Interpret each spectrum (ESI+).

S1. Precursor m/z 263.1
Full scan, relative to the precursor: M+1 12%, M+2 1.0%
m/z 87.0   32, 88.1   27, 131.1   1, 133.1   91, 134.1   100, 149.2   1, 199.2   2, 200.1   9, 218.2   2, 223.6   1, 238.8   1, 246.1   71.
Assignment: Tentative composition C14H19N2O3+. This spectrum alone may not be enough to confirm it. Observed at 1022 s. Energy setting: 35.

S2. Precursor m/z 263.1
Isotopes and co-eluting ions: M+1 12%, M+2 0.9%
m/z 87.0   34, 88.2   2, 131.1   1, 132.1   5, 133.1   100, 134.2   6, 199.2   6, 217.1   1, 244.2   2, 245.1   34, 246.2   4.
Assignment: Tentative composition C14H19N2O3+. This spectrum alone may not be enough to confirm it. Observed at 1025 s. Energy setting: 35.

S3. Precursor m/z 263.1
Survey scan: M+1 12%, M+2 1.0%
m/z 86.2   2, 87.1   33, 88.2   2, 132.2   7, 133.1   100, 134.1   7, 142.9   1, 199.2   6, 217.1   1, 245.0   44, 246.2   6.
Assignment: Tentative composition C14H19N2O3+. This spectrum alone may not be enough to confirm it. Observed at 1027 s. Energy setting: 35.

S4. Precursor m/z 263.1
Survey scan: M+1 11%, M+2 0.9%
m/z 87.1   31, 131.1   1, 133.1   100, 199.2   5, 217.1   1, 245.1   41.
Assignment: Tentative composition C14H19N2O3+. This spectrum alone may not be enough to confirm it. Observed at 1029 s. Energy setting: 35.

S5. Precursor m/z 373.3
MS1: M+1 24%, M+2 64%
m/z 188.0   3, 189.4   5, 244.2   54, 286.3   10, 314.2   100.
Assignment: Tentative composition C22H37N4O+. This scan alone may not settle the call. Observed at 1035 s. Energy setting: 35.

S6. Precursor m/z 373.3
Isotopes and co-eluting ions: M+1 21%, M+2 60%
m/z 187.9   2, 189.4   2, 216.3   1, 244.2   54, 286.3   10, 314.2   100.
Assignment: Tentative composition C22H37N4O+. This scan alone may not settle the call. Observed at 1039 s. Energy setting: 35.

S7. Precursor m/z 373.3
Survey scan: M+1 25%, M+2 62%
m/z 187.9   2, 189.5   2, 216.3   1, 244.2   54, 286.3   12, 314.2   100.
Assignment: Tentative composition C22H37N4O+. This scan alone may not settle the call. Observed at 1040 s. Energy setting: 35.

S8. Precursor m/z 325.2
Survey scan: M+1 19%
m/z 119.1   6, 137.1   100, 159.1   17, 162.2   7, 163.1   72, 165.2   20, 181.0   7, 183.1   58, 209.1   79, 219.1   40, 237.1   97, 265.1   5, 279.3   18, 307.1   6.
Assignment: Tentative composition C15H25N4O4+. This spectrum alone may not be enough to confirm it. Observed at 1065 s. Energy setting: 35.

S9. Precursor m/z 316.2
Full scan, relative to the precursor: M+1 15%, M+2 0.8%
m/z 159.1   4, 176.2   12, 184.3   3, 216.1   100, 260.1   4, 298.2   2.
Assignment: Tentative composition C16H30NO5+. This spectrum alone may not be enough to confirm it. Observed at 1078 s. Energy setting: 35.

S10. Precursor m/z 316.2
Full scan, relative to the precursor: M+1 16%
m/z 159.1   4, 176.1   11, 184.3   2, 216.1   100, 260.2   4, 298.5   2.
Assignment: Tentative composition C16H30NO5+. This spectrum alone may not be enough to confirm it. Observed at 1081 s. Energy setting: 35.

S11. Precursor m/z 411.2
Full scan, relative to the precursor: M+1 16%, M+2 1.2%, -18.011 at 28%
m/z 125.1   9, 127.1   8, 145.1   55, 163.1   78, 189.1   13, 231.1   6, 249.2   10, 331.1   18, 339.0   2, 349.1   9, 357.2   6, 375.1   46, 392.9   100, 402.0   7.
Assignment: Tentative composition C16H28N4NaO7+. This spectrum alone may not be enough to confirm it. Observed at 1083 s. Energy setting: 35.

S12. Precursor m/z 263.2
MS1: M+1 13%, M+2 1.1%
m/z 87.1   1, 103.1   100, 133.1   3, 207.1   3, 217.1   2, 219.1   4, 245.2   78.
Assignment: Tentative composition C15H23N2O2+. This spectrum alone may not be enough to confirm it. Observed at 1093 s. Energy setting: 35.

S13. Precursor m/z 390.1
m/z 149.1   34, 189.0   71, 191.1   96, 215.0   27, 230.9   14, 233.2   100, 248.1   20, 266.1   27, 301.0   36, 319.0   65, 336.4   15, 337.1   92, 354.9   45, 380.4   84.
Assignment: Tentative composition C16H24NO10+. This spectrum alone may not be enough to confirm it. Observed at 1112 s. Energy setting: 35.

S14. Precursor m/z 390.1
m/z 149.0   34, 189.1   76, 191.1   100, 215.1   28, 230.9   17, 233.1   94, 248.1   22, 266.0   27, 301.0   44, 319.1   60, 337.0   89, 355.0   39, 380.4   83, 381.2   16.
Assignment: Tentative composition C16H24NO10+. This spectrum alone may not be enough to confirm it. Observed at 1115 s. Energy setting: 35.

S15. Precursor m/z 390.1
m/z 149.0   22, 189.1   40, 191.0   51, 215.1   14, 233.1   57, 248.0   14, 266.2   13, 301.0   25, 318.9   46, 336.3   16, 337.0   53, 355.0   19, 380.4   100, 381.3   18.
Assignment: Tentative composition C16H24NO10+. This spectrum alone may not be enough to confirm it. Observed at 1118 s. Energy setting: 35.

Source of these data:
Listed for the study as a whole: Physcomitrium patens, blank sample
Instrument: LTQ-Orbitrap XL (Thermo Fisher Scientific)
Sample: organism: Physcomitrium patens; treatment: 15N treatment; tissue: gametophore; strain: Gransden
Title: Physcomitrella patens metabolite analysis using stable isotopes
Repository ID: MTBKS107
